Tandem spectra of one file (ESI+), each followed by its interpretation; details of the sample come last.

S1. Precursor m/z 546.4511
strong (>30%): 100.1122 [C6H14N+]
medium (5-30%): 528.4773
Annotation?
Ion C34H60NO4+, likely [M+H]+ of C34H59NO4; structure open. (p = 0.77). RT 2926 s.

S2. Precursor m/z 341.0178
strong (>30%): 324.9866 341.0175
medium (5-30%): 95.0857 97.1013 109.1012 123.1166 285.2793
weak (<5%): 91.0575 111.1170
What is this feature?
By mass alone: 123.1166 C9H15+, 109.1012 C8H13+, 97.1013 C7H13+, 95.0857 C7H11+. Formula candidates: C10H15O9P2+, score 0.38. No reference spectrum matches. RT 2927 s.

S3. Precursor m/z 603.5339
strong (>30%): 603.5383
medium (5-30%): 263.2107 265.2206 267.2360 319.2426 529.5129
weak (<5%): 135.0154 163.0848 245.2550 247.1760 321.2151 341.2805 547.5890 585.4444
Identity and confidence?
Best ion formula, uncertain: C39H71O4+. This scan alone may not settle the call. RT 2931 s.

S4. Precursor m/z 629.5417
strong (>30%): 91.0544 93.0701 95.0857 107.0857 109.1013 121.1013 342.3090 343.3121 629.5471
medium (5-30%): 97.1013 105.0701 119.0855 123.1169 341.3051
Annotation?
By mass alone: 123.1169 C9H15+, 121.1013 C9H13+, 119.0855 C9H11+, 109.1013 C8H13+, 107.0857 C8H11+, 105.0701 C8H9+, 97.1013 C7H13+, 95.0857 C7H11+, 93.0701 C7H9+, 91.0544 C7H7+. No formula scored well. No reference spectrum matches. RT 2935 s.

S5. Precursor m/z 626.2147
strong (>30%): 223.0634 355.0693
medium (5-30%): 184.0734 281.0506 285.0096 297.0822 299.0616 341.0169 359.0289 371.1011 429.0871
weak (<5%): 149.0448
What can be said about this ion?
No formula scored well. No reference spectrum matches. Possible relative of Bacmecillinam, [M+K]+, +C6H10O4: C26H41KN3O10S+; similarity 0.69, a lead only. RT 2953 s.

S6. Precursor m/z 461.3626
strong (>30%): 149.0232 [C8H5O3+]
medium (5-30%): 184.0733 [C9H12O4+•] 255.1178
weak (<5%): 95.0860 104.1065 123.1175 341.3052 387.1729
What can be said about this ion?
Ion C29H49O4+, likely [M+H]+ of C29H48O4; structure open. (p = 0.88). RT 2983 s.
Structure candidates for C29H48O4 [M+H]+, most likely first: 1-O-decyl 2-O-undecyl benzene-1,2-dicarboxylate, CCCCCCCCCCCOC(=O)c1ccccc1C(=O)OCCCCCCCCCC, p=0.16 | 2-henicosoxycarbonylbenzoic acid, CCCCCCCCCCCCCCCCCCCCCOC(=O)c1ccccc1C(=O)O, p=0.10 | 2-O-heptan-2-yl 1-O-tetradecyl benzene-1,2-dicarboxylate, CCCCCCCCCCCCCCOC(=O)c1ccccc1C(=O)OC(C)CCCCC, p=0.03 | not listed, p=0.71

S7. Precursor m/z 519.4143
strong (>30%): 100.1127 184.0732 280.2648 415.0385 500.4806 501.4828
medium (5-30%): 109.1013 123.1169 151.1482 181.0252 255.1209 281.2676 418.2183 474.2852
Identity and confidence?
By mass alone: 151.1482 C11H19+, 123.1169 C9H15+, 109.1013 C8H13+, 100.1127 C6H14N+. No formula scored well. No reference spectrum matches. RT 2989 s.

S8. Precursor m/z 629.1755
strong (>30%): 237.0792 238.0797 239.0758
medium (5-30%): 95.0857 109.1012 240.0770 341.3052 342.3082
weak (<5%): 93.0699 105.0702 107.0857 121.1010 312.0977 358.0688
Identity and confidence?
By mass alone: 109.1012 C8H13+, 95.0857 C7H11+. No formula scored well. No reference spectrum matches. RT 3006 s.

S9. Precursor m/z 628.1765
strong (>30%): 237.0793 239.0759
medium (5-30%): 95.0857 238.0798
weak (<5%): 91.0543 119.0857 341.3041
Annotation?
By mass alone: 95.0857 C7H11+. Formula candidates: C29H30N3O13+, score 0.24. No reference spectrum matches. RT 3010 s.

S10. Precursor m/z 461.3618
strong (>30%): 149.0232 [C8H5O3+]
weak (<5%): 289.8989
Identity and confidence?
Best ion formula, uncertain: C29H49O4+. (p = 0.72). RT 3064 s.
Structure candidates for C29H48O4 [M+H]+, most likely first: 1-O-decyl 2-O-undecyl benzene-1,2-dicarboxylate, CCCCCCCCCCCOC(=O)c1ccccc1C(=O)OCCCCCCCCCC, p=0.16 | 1-O-decyl 2-O-(9-methyldecyl) benzene-1,2-dicarboxylate, CCCCCCCCCCOC(=O)c1ccccc1C(=O)OCCCCCCCCC(C)C, p=0.06 | 1-O-hexadecyl 2-O-(3-methylbutyl) benzene-1,2-dicarboxylate, CCCCCCCCCCCCCCCCOC(=O)c1ccccc1C(=O)OCCC(C)C, p=0.05 | 2-O-(8-methylnonyl) 1-O-undecyl benzene-1,2-dicarboxylate, CCCCCCCCCCCOC(=O)c1ccccc1C(=O)OCCCCCCCC(C)C, p=0.04 | 2-O-hexan-3-yl 1-O-pentadecyl benzene-1,2-dicarboxylate, CCCCCCCCCCCCCCCOC(=O)c1ccccc1C(=O)OC(CC)CCC, p=0.04 | not listed, p=0.65

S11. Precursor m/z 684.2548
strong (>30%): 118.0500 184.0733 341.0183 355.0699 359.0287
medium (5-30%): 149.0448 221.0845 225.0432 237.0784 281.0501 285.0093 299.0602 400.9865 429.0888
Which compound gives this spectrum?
Likely siloxane background ion. (p = 0.95). RT 3082 s.

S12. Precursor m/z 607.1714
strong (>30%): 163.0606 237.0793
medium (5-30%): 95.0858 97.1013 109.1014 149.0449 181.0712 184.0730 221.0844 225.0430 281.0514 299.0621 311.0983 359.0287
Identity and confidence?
By mass alone: 109.1014 C8H13+, 97.1013 C7H13+, 95.0858 C7H11+. No formula scored well. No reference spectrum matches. RT 3090 s.

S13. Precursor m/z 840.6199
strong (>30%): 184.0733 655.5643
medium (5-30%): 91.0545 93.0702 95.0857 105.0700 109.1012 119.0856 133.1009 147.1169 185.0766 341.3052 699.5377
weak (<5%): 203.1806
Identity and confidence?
By mass alone: 147.1169 C11H15+, 133.1009 C10H13+, 119.0856 C9H11+, 109.1012 C8H13+, 105.0700 C8H9+, 95.0857 C7H11+, 93.0702 C7H9+, 91.0545 C7H7+. No formula scored well. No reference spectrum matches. RT 3091 s.

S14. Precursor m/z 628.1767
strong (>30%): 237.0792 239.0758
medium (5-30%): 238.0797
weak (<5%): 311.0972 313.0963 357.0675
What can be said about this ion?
Formula candidates: C29H30N3O13+, score 0.24. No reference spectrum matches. RT 3129 s.

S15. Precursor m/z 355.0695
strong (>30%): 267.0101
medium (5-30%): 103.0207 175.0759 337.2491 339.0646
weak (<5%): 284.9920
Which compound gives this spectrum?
Likely siloxane background ion. This scan alone may not settle the call. (p = 0.93). RT 3140 s.

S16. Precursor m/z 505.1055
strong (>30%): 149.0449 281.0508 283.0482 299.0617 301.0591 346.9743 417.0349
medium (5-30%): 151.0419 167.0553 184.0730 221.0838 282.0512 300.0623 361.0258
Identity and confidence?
By mass alone: 149.0449 C5H9O5+. No formula scored well. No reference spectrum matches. RT 3147 s.

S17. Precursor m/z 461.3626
strong (>30%): 149.0234 [C8H5O3+]
weak (<5%): 167.0316
Annotation?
Best ion formula, uncertain: C29H49O4+. (p = 0.66). RT 3156 s.
Structure candidates for C29H48O4 [M+H]+, most likely first: 1-O-decyl 2-O-undecyl benzene-1,2-dicarboxylate, CCCCCCCCCCCOC(=O)c1ccccc1C(=O)OCCCCCCCCCC, p=0.20 | 1-O-decyl 2-O-(9-methyldecyl) benzene-1,2-dicarboxylate, CCCCCCCCCCOC(=O)c1ccccc1C(=O)OCCCCCCCCC(C)C, p=0.06 | 2-O-heptan-2-yl 1-O-tetradecyl benzene-1,2-dicarboxylate, CCCCCCCCCCCCCCOC(=O)c1ccccc1C(=O)OC(C)CCCCC, p=0.04 | 1-O-hexadecyl 2-O-(3-methylbutyl) benzene-1,2-dicarboxylate, CCCCCCCCCCCCCCCCOC(=O)c1ccccc1C(=O)OCCC(C)C, p=0.03 | not listed, p=0.67

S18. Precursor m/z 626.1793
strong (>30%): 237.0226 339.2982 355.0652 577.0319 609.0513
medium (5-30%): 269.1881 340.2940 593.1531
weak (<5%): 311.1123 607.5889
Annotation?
Likely siloxane background ion. This scan alone may not settle the call. (p = 0.93). RT 3188 s.

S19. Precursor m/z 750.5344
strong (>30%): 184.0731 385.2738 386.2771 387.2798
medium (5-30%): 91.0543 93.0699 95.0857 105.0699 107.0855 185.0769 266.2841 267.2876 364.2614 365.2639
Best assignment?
By mass alone: 107.0855 C8H11+, 105.0699 C8H9+, 95.0857 C7H11+, 93.0699 C7H9+, 91.0543 C7H7+. No formula scored well. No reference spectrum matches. RT 3196 s.

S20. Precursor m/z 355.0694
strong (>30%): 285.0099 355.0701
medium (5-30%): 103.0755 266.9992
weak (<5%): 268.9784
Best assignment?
Likely siloxane background ion. (p = 0.95). RT 3200 s.

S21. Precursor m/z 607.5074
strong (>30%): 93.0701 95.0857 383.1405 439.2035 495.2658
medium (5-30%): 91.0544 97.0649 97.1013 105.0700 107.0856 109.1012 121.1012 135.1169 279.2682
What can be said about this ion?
By mass alone: 135.1169 C10H15+, 121.1012 C9H13+, 109.1012 C8H13+, 107.0856 C8H11+, 105.0700 C8H9+, 97.1013 C7H13+, 97.0649 C6H9O+, 95.0857 C7H11+, 93.0701 C7H9+, 91.0544 C7H7+. No formula scored well. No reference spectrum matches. RT 3208 s.

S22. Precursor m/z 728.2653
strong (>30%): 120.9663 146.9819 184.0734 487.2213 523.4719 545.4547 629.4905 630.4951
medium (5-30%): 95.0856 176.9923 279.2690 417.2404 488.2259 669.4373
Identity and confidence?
By mass alone: 95.0856 C7H11+. No formula scored well. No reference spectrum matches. RT 3214 s.

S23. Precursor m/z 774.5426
strong (>30%): 385.3008 390.2636 [C23H36NO4+]
medium (5-30%): 390.8922 756.5942
weak (<5%): 633.5623
What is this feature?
The ion is C45H77NO7P+. This scan alone may not settle the call. (p = 0.96). RT 3219 s.

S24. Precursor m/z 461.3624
strong (>30%): 149.0233 [C8H5O3+]
Annotation?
Best ion formula, uncertain: C29H49O4+. (p = 0.66). RT 3219 s.
Structure candidates for C29H48O4 [M+H]+, most likely first: 1-O-decyl 2-O-undecyl benzene-1,2-dicarboxylate, CCCCCCCCCCCOC(=O)c1ccccc1C(=O)OCCCCCCCCCC, p=0.16 | 1-O-decyl 2-O-(9-methyldecyl) benzene-1,2-dicarboxylate, CCCCCCCCCCOC(=O)c1ccccc1C(=O)OCCCCCCCCC(C)C, p=0.06 | CCCCCCCCCCCCCCOC(=O)c1ccccc1C(=O)OC(C)CCC(C)C, p=0.04 | 2-O-(8-methylnonyl) 1-O-undecyl benzene-1,2-dicarboxylate, CCCCCCCCCCCOC(=O)c1ccccc1C(=O)OCCCCCCCC(C)C, p=0.04 | 1-O-butyl 2-O-heptadecyl benzene-1,2-dicarboxylate, CCCCCCCCCCCCCCCCCOC(=O)c1ccccc1C(=O)OCCCC, p=0.03 | not listed, p=0.67

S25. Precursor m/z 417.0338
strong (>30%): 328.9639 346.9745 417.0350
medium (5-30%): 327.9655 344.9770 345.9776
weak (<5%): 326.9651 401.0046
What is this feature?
Likely inorganic or metal-containing ion. (p = 0.80). RT 3234 s.

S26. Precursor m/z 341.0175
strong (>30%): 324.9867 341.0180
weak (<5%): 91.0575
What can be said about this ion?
Formula candidates: C14H14ClN2O2S2+, score 0.39. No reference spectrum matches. RT 3237 s.

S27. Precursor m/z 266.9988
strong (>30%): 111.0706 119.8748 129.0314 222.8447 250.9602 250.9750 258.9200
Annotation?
Likely inorganic or metal-containing ion. (p = 0.65). RT 3237 s.

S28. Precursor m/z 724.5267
strong (>30%): 361.2653 364.2171 [C21H33O3P+•]
medium (5-30%): 706.5172 [C41H73NO6P+]
weak (<5%): 364.8571
What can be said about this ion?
The ion is C41H75NO7P+. Likely class: Glycerophospholipids. This scan alone may not settle the call. (p = 0.98). RT 3239 s.

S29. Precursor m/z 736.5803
strong (>30%): 184.0734 [C5H15NO4P+]
medium (5-30%): 185.0770 186.0778
What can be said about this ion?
A weak lead: PC O-32:0;O, C40H82NO8P, [M+H]+. (p = 0.83). RT 3241 s.

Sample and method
Species: Mus musculus
Instrument: LTQ Orbitrap Velos Pro
Preparation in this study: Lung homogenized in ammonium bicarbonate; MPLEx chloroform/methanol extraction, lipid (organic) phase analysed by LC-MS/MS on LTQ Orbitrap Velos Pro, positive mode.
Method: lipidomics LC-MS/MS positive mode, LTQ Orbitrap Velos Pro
Time: 4 days
Material: lung
Dataset: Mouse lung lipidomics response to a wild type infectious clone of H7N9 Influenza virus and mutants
Keywords: omics, lipidomics, H7N9
